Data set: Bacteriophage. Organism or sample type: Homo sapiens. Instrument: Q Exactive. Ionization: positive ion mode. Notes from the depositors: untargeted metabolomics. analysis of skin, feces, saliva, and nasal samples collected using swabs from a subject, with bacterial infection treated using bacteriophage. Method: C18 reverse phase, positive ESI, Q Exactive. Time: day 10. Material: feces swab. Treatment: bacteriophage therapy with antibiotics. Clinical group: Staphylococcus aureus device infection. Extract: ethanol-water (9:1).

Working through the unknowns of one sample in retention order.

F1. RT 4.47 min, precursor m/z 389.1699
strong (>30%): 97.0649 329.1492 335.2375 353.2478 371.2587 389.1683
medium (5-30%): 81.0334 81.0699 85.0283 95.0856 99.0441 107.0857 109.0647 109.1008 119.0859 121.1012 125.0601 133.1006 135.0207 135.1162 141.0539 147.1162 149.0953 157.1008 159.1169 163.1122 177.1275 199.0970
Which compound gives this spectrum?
Losses from the precursor: C2H4O2 to 329.1492. C16H31NaO7P+; most likely C16H31O7P as [M+Na]+. No structure assigned. A better scan would help confirm this.

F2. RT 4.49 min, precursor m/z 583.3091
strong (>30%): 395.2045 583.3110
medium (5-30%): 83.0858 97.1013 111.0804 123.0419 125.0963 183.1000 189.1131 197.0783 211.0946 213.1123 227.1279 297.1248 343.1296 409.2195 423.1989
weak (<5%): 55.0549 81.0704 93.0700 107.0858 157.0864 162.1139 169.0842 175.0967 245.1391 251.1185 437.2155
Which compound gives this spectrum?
Tentative composition C28H48NaO11+.

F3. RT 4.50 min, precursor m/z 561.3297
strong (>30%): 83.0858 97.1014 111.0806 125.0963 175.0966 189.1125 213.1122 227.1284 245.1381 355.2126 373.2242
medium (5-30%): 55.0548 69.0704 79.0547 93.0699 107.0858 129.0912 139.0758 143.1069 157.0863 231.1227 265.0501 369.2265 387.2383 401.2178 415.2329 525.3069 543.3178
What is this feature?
Tentative composition C28H49O11+.

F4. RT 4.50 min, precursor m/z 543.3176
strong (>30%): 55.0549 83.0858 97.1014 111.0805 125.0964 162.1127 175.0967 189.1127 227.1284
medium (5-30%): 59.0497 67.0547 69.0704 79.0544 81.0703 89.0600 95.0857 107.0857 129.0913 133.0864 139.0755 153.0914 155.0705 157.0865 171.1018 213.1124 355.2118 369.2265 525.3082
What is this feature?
Losses from the precursor: H2O to 525.3082. Tentative composition C28H47O10+. A better scan would help confirm this.

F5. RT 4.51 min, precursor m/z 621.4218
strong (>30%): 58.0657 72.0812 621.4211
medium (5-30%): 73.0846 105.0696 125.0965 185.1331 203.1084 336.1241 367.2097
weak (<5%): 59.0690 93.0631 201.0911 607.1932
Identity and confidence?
Tentative composition C30H62NaO11+. Another ion of the same compound would help confirm this. Much of the strong signal is not assigned to this ion.

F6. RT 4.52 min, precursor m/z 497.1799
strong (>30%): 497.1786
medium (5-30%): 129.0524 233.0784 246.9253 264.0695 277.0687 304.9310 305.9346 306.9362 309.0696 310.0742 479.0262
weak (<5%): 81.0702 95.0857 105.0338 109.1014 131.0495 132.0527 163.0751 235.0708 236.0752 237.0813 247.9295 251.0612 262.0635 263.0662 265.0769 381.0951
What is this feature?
Tentative composition C25H30NaO9+. A better scan would help confirm this.

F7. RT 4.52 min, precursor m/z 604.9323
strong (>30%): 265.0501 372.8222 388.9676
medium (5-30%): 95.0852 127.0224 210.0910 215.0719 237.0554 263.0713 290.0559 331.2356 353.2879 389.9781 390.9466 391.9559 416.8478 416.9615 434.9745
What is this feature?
Likely inorganic or metal-containing ion.

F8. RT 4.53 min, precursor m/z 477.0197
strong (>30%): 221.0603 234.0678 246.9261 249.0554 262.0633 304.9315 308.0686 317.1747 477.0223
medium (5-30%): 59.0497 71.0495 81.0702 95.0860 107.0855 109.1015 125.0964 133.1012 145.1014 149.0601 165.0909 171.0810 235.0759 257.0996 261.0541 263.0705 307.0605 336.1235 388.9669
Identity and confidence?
By mass alone: 109.1015 C8H13+, 107.0855 C8H11+, 81.0702 C6H9+. Formula: undetermined. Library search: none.

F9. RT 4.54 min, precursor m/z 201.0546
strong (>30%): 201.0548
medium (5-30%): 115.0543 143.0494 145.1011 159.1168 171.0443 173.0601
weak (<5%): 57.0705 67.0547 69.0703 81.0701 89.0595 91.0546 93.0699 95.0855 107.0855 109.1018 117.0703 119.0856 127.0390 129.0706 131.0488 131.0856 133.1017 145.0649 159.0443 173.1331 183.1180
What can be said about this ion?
Losses from the precursor: CO to 173.0601, CH2O to 171.0443, C2H2O to 159.0443, C3H2O3 to 115.0543. [M+H-H2O]+ of C12H10O4, probably Piperic Acid, O=C(O)C=CC=Cc1ccc2c(c1)OCO2. A better scan would help confirm this.
Possible structures for C12H10O4 [M+H-H2O]+ (probability): 0.79 Piperic Acid, O=C(O)C=CC=Cc1ccc2c(c1)OCO2; 0.21 none of these

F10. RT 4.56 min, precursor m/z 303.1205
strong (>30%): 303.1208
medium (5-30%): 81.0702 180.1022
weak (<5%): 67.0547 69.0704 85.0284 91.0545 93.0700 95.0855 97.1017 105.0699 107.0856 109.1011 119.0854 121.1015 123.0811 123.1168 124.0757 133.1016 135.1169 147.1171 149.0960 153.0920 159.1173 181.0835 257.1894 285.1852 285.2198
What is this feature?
C15H20NaO5+; most likely C15H20O5 as [M+Na]+. No structure assigned.

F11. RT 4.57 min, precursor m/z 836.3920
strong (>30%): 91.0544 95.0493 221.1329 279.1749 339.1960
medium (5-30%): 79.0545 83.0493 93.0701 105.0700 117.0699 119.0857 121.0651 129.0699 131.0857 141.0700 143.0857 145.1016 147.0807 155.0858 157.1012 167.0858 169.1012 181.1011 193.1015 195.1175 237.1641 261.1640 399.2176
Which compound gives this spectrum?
By mass alone: 143.0857 C11H11+, 95.0493 C6H7O+, 91.0544 C7H7+. Formula: undetermined. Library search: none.

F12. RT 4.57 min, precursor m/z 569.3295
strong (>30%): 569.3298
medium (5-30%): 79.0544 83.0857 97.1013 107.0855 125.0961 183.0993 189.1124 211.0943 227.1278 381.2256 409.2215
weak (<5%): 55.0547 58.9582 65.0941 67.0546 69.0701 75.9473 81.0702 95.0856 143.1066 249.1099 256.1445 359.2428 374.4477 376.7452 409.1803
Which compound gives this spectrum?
Tentative composition C28H50NaO10+.

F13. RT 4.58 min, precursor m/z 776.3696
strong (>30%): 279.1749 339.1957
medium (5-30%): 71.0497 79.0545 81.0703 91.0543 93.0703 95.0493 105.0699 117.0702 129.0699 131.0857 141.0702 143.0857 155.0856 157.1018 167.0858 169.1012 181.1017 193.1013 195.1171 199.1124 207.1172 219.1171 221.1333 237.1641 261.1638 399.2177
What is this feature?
C36H58NO17+; most likely C36H54O17 as [M+NH4]+. No structure assigned.

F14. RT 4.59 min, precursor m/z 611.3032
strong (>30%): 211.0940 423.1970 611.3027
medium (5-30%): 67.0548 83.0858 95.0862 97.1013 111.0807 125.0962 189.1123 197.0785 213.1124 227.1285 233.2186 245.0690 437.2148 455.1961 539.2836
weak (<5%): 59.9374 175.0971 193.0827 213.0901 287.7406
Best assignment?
Tentative composition C29H48NaO12+.

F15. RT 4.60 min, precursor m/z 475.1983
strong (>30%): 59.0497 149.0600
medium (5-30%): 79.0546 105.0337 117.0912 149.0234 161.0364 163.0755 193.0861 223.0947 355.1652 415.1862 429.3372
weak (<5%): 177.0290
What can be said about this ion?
Tentative composition C25H31O9+. A better scan would help confirm this.

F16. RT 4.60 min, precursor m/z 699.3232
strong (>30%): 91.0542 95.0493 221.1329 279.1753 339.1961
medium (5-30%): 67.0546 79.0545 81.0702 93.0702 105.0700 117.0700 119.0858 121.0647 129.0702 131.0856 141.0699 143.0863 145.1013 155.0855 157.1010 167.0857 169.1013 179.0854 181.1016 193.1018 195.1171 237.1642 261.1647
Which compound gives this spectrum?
Tentative composition C34H51O15+.

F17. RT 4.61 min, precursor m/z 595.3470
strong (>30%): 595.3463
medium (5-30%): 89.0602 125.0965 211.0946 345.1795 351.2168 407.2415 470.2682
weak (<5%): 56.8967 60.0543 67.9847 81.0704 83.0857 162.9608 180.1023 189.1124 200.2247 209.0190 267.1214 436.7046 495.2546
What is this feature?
By mass alone: 125.0965 C8H13O+, 89.0602 C4H9O2+, 83.0857 C6H11+. Formula: undetermined. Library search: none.

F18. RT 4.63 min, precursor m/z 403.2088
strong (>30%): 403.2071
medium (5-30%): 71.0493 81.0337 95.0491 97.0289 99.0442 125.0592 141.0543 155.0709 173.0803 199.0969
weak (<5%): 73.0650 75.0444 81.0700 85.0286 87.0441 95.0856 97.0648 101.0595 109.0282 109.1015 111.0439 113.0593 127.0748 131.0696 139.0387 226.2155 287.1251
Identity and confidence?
By mass alone: 155.0709 C8H11O3+, 99.0442 C5H7O2+, 97.0289 C5H5O2+. Formula: undetermined. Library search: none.

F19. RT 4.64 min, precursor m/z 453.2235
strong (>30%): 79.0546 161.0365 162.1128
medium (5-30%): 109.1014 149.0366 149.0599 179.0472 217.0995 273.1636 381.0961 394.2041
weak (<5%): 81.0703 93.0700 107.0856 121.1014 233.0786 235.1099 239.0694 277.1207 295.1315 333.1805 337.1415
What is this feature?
By mass alone: 162.1128 C7H16NO3+, 109.1014 C8H13+, 79.0546 C6H7+. Formula: undetermined. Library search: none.
